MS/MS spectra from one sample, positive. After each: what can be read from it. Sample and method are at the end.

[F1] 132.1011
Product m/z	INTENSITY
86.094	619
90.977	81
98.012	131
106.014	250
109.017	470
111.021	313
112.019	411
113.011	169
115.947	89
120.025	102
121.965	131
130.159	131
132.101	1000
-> The ion is C6H14NO2+. Much of the strong signal is not assigned to this ion. tR 12.4 min.

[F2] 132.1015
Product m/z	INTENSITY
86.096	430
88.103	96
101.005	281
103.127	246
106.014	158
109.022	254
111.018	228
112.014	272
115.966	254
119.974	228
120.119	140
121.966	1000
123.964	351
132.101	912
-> The ion is C6H14NO2+. A better scan would help confirm this. Much of the strong signal is not assigned to this ion. tR 12.5 min.

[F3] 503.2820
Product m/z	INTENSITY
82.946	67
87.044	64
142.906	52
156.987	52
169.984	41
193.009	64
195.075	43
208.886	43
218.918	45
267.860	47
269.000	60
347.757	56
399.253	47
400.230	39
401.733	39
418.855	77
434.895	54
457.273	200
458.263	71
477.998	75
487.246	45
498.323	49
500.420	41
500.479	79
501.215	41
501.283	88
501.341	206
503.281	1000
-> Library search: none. No confident formula. Losses from the precursor: CH3NO to 458.263. tR 12.4 min.

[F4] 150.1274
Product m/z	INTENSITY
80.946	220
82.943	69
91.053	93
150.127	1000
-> The ion is C10H16N+. tR 12.5 min.

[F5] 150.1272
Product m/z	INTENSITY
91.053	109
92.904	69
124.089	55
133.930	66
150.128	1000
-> Tentative composition C10H16N+. A better scan would help confirm this. tR 12.4 min.

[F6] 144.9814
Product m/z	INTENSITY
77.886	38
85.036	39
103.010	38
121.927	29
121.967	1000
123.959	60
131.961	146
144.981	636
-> Likely inorganic or metal-containing ion. tR 12.7 min.

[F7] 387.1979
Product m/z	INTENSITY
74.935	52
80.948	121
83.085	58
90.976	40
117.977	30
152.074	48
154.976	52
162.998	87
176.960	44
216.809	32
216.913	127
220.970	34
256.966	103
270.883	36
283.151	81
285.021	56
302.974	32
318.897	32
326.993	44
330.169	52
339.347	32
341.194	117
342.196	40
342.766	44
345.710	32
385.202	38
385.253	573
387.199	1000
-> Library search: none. No confident formula. Losses from the precursor: CH2O2 to 341.194. tR 12.4 min.

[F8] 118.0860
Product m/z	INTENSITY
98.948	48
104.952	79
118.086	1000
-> Tentative composition C5H12NO2+. A better scan would help confirm this. tR 12.4 min.

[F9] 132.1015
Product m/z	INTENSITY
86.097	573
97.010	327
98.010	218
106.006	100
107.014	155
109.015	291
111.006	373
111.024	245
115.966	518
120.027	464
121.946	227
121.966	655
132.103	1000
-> The ion is C6H14NO2+. A better scan would help confirm this. Much of the strong signal is not assigned to this ion. tR 12.2 min.

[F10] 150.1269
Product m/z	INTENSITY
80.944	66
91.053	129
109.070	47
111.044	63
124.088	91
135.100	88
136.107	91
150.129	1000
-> Tentative composition C10H16N+. A better scan would help confirm this. tR 12.7 min.

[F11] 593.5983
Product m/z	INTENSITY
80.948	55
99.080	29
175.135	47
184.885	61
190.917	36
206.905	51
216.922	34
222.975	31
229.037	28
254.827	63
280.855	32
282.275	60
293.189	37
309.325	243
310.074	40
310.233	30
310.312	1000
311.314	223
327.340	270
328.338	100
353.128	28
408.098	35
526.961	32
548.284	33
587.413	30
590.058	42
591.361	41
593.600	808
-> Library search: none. Ranked ion formulas (unconfirmed): C38H77N2O2+, score 0.49. tR 12.3 min.

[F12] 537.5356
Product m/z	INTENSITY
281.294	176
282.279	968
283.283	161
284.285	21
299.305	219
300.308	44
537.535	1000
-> [M+H]+ of C34H68N2O2; a weak lead is N-[2-(hexadecanoylamino)ethyl]hexadecanamide, CCCCCCCCCCCCCCCC(=O)NCCNC(=O)CCCCCCCCCCCCCCC or something close to it. Likely class: Fatty Acyls. tR 12.7 min.
Annotated peaks: m/z 281.294 C18H37N2+ | m/z 282.279 C18H36NO+ | m/z 299.305 C18H39N2O+ | m/z 537.535 C34H69N2O2+ (precursor)
Ranked candidates for C34H68N2O2 [M+H]+: N-[2-(hexadecanoylamino)ethyl]hexadecanamide, CCCCCCCCCCCCCCCC(=O)NCCNC(=O)CCCCCCCCCCCCCCC 0.40 | something else 0.60

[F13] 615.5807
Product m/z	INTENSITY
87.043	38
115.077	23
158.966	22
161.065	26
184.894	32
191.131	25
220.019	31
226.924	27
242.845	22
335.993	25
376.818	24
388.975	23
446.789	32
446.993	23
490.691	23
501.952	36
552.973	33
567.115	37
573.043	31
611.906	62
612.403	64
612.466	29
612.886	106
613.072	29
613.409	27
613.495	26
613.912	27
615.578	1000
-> Tentative composition C38H76N2NaO2+. Another ion of the same compound would help confirm this. tR 12.5 min.

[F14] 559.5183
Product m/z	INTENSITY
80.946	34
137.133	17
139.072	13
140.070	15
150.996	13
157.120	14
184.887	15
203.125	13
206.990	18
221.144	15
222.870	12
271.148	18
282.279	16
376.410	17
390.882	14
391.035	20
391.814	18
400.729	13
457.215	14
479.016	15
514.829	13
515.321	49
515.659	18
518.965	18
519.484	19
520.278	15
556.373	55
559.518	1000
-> The ion is C34H68N2NaO2+. Another ion of the same compound would help confirm this. tR 12.7 min.

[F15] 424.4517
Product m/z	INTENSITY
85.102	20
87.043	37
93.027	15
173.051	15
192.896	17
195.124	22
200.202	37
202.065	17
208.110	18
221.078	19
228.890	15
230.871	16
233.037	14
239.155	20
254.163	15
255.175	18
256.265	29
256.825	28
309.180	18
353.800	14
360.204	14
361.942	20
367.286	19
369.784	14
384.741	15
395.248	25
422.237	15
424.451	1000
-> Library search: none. No confident formula. tR 12.2 min.

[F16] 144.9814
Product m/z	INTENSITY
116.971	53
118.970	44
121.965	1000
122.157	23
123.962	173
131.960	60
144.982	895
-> Likely inorganic or metal-containing ion. tR 12.7 min.

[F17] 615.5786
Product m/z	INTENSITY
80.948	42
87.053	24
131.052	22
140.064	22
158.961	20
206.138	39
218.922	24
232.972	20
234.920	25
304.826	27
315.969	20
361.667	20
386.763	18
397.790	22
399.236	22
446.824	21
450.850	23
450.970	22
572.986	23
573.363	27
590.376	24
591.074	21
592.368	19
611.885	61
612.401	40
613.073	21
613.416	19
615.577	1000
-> The ion is C38H76N2NaO2+. Another ion of the same compound would help confirm this. tR 12.2 min.

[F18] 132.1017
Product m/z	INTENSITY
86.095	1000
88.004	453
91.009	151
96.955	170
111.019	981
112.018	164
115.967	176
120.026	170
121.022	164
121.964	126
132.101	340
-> Tentative composition C6H14NO2+. A better scan would help confirm this. Much of the strong signal is not assigned to this ion. tR 12.6 min.

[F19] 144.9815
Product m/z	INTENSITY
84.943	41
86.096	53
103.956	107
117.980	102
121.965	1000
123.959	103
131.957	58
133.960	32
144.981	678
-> Likely inorganic or metal-containing ion. tR 12.7 min.

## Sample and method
Source: Mus musculus
Mass spectrometer: Bruker impact HD (Q-TOF)
Sample: time: embryonic day 17.5
Project: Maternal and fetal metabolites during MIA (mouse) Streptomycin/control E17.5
